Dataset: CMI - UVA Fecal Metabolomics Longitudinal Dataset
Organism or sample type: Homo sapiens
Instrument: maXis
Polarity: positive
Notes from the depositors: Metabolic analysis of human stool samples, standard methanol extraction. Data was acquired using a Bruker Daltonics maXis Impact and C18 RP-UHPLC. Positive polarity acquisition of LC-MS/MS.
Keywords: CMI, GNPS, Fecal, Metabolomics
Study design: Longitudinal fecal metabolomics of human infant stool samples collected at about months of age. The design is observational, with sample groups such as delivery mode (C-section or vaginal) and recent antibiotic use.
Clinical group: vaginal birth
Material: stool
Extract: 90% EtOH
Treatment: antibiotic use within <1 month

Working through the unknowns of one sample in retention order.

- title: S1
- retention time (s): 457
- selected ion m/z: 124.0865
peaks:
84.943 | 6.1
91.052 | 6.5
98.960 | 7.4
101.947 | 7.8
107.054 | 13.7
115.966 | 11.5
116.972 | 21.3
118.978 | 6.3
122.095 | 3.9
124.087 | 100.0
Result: Tentative composition C6H10N3+. This scan alone may not settle the call.

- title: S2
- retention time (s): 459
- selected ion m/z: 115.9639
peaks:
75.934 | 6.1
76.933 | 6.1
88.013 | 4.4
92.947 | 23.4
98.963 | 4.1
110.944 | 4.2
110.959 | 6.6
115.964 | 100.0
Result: Likely inorganic or metal-containing ion. (p = 0.80)

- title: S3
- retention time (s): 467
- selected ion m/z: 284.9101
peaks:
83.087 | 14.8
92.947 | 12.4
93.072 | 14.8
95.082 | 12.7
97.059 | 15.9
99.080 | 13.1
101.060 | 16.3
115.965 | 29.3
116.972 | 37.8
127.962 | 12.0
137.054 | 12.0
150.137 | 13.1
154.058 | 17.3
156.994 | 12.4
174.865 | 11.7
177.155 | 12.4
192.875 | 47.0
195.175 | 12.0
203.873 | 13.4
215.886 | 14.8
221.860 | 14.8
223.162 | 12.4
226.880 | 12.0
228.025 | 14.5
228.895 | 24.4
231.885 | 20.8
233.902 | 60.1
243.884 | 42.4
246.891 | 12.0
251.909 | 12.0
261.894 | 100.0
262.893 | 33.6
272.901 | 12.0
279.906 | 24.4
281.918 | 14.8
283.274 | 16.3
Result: Likely inorganic or metal-containing ion. (p = 0.65)

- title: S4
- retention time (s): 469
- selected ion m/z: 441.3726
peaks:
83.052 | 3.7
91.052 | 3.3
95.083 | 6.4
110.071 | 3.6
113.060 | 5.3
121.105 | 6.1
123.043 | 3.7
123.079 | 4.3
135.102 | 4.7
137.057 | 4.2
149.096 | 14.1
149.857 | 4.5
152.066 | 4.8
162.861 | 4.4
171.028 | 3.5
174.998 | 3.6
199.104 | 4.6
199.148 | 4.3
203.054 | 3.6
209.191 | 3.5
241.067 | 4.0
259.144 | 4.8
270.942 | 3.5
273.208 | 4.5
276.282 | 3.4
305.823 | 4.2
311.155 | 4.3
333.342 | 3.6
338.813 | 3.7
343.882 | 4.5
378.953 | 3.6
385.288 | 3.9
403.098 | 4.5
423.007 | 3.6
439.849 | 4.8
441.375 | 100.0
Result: Fragments with one fitting formula: 149.096 C10H13O+, 135.102 C6H15O3+, 113.060 C6H9O2+, 110.071 C5H8N3+. Often a marker: 110.071 (histidine immonium); isomers are possible.

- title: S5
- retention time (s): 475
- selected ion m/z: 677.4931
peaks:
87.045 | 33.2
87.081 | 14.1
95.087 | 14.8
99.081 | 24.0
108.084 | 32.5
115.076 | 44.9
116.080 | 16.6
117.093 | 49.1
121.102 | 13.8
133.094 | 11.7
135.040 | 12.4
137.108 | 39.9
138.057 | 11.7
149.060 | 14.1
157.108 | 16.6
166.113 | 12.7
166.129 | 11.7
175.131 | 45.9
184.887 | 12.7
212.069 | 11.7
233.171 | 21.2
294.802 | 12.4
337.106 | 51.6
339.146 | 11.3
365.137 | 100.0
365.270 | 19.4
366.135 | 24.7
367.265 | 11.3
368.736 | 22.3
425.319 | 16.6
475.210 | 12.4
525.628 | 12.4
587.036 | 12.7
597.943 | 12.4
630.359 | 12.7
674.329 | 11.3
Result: Fragments with one fitting formula: 99.081 C6H11O+.

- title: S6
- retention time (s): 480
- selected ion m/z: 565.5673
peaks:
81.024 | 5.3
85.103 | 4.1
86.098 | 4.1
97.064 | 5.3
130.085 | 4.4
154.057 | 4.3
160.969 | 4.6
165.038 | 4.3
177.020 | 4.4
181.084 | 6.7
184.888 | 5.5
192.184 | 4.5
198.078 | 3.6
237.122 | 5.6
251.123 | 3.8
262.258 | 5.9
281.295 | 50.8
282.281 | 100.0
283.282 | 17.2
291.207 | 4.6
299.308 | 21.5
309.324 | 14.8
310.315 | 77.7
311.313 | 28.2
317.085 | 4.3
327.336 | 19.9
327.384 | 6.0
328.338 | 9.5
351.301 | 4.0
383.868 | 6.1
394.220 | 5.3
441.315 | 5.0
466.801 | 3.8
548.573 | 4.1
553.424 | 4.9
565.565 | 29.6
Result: Ion formula C36H73N2O2+; adduct and structure open. This scan alone may not settle the call.

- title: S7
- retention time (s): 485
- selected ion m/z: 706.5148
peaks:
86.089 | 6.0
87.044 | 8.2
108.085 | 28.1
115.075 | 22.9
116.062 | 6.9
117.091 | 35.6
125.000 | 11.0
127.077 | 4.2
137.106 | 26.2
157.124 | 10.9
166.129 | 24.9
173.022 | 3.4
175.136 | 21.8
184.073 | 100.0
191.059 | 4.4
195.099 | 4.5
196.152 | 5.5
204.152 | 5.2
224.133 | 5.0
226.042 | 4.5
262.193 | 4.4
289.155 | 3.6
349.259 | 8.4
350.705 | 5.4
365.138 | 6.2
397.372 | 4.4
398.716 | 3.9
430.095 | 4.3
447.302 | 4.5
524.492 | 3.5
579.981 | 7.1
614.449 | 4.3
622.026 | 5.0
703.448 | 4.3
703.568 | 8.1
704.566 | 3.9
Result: Fragments with one fitting formula: 117.091 C6H13O2+, 115.075 C6H11O2+, 87.044 C4H7O2+.

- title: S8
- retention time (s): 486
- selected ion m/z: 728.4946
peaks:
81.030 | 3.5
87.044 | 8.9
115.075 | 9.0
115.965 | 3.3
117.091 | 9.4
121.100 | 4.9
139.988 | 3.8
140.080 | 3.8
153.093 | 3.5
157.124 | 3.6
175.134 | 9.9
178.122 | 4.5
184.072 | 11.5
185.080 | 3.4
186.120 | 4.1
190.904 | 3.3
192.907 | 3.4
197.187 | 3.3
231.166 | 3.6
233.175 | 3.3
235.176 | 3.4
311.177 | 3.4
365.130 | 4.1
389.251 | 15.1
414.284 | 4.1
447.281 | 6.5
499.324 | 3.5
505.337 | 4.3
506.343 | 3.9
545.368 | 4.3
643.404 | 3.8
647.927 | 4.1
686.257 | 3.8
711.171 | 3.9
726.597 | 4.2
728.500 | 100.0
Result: Fragments with one fitting formula: 117.091 C6H13O2+, 115.075 C6H11O2+, 87.044 C4H7O2+.
